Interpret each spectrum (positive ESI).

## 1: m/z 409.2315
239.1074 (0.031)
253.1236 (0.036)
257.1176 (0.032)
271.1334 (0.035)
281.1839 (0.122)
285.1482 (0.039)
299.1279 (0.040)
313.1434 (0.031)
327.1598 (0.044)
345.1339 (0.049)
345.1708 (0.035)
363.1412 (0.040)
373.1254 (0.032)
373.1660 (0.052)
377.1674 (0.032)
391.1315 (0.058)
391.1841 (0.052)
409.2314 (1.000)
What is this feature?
Composition C19H34N2NaO6+; not identified further. This ion alone may not settle the call. Eluted at 5.4 min.

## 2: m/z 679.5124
100.1122 (0.254) = C6H14N+
111.0445 (0.028) = C6H7O2+
128.0706 (0.046) = C6H10NO2+
139.0870 (0.036) = C7H11N2O+
182.1544 (0.096) = C11H20NO+
209.1652 (0.238) = C12H21N2O+
210.1492 (0.262) = C12H20NO2+
226.1914 (0.045) = C12H24N3O+
227.1756 (0.027) = C12H23N2O2+
228.1603 (0.028) = C12H22NO3+
309.2549 (0.032) = C18H33N2O2+
326.2830 (0.063) = C23H36N+
336.2288 (0.050) = C18H30N3O3+
435.3319 (0.038) = C24H43N4O3+
452.3615 (0.051)
453.3461 (0.021)
661.5001 (0.176) = C36H65N6O5+
679.5122 (1.000) = C36H67N6O6+ (precursor)
Best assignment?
Tentatively O=C1CCCCC(=O)NCCCCCCNC(=O)CCCCC(=O)NCCCCCCNC(=O)CCCCC(=O)NCCCCCCN1 or a related isomer (C36H66N6O6, [M+H]+). Class: Lactams. Eluted at 5.5 min.
Ranked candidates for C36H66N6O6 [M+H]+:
O=C1CCCCC(=O)NCCCCCCNC(=O)CCCCC(=O)NCCCCCCNC(=O)CCCCC(=O)NCCCCCCN1, p=0.35
not listed, p=0.65

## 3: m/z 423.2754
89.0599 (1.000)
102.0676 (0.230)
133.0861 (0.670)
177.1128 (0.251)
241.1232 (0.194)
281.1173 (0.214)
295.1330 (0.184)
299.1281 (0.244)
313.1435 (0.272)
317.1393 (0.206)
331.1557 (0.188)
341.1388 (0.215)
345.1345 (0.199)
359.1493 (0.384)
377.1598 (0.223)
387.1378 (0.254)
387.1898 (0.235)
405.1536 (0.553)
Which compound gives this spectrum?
Small ions: 133.0861 C6H13O3+, 89.0599 C4H9O2+. Possible markers: 133.0861 (polyethylene glycol unit), 89.0599 (polyethylene glycol unit). Eluted at 5.2 min.

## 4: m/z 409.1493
229.1222 (0.129) = C15H17O2+
271.1332 (0.129) = C17H19O3+
285.1123 (0.126) = C17H17O4+
285.1487 (0.167) = C18H21O3+
299.1281 (0.134) = C18H19O4+
299.1646 (0.127)
313.1443 (0.158) = C19H21O4+
327.1596 (0.200)
331.1223 (0.139)
331.1550 (0.131) = C19H23O5+
345.1340 (0.186) = C19H21O6+
345.1708 (0.185)
363.1416 (0.129)
373.1213 (0.125)
373.1666 (0.203)
391.1375 (0.198) = C20H23O8+
391.1781 (0.261)
409.1476 (1.000) = C20H25O9+ (precursor)
What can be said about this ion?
C20H25O9+; most likely C20H24O9 as [M+H]+. No structure assigned. Eluted at 5.6 min.

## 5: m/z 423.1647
121.0648 (0.222) = C8H9O+
163.0759 (0.138) = C10H11O2+
239.1077 (0.138) = C16H15O2+
269.1536 (0.142) = C18H21O2+
271.1330 (0.157) = C17H19O3+
287.1643 (0.232) = C18H23O3+
299.1280 (0.190) = C18H19O4+
313.1433 (0.196) = C19H21O4+
317.1387 (0.144) = C18H21O5+
341.1382 (0.150) = C20H21O5+
345.1314 (0.140)
359.1488 (0.233) = C20H23O6+
377.1605 (0.156) = C20H25O7+
387.1378 (0.167)
387.1881 (0.180)
405.1513 (0.310)
405.2502 (0.144)
423.1640 (1.000) = C21H27O9+ (precursor)
Best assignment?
C21H27O9+; most likely C21H26O9 as [M+H]+. No structure assigned. A better scan would help confirm this. Eluted at 5.5 min.

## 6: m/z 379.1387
183.1168 (0.116) = C14H15+
227.1070 (0.126) = C15H15O2+
241.1224 (0.113) = C16H17O2+
255.1389 (0.139) = C17H19O2+
269.1184 (0.139) = C17H17O3+
269.1518 (0.115)
287.1289 (0.119) = C17H19O4+
297.1486 (0.156)
301.1444 (0.110) = C18H21O4+
315.1231 (0.202) = C18H19O5+
315.1594 (0.217)
333.1335 (0.164) = C18H21O6+
333.1714 (0.123)
343.1178 (0.109) = C19H19O6+
343.1550 (0.183)
361.1281 (0.245) = C19H21O7+
361.1667 (0.260)
379.1371 (1.000) = C19H23O8+ (precursor)
Identity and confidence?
Composition C19H23O8+; not identified further. Eluted at 5.2 min.

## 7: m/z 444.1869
89.0599 (0.432) = C4H9O2+
215.1062 (0.264) = C14H15O2+
285.1119 (0.335) = C17H17O4+
303.1229 (0.420) = C17H19O5+
317.1380 (0.282) = C18H21O5+
331.1173 (0.362) = C18H19O6+
345.1333 (0.410) = C19H21O6+
345.1706 (0.313)
349.1282 (0.434) = C18H21O7+
363.1436 (0.694) = C19H23O7+
373.1668 (0.304)
377.1229 (0.328) = C19H21O8+
381.1535 (0.362) = C19H25O8+
391.1379 (0.653) = C20H23O8+
391.1767 (0.464)
395.1309 (0.324)
409.1447 (1.000)
427.1571 (0.355)
Identity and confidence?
C20H30NO10+; most likely C20H26O10 as [M+NH4]+. No structure assigned. Eluted at 5.4 min.

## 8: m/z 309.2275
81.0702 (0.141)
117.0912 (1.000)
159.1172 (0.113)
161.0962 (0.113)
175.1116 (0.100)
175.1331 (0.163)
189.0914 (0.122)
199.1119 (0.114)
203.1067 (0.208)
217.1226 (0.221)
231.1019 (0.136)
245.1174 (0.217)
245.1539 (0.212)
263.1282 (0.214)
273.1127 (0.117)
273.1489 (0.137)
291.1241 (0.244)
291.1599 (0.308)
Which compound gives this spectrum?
C15H33O6+; most likely C15H32O6 as [M+H]+. No structure assigned. Eluted at 5.5 min.

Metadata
Source given for the study: environmental samples
Instrument: Q Exactive
Preparation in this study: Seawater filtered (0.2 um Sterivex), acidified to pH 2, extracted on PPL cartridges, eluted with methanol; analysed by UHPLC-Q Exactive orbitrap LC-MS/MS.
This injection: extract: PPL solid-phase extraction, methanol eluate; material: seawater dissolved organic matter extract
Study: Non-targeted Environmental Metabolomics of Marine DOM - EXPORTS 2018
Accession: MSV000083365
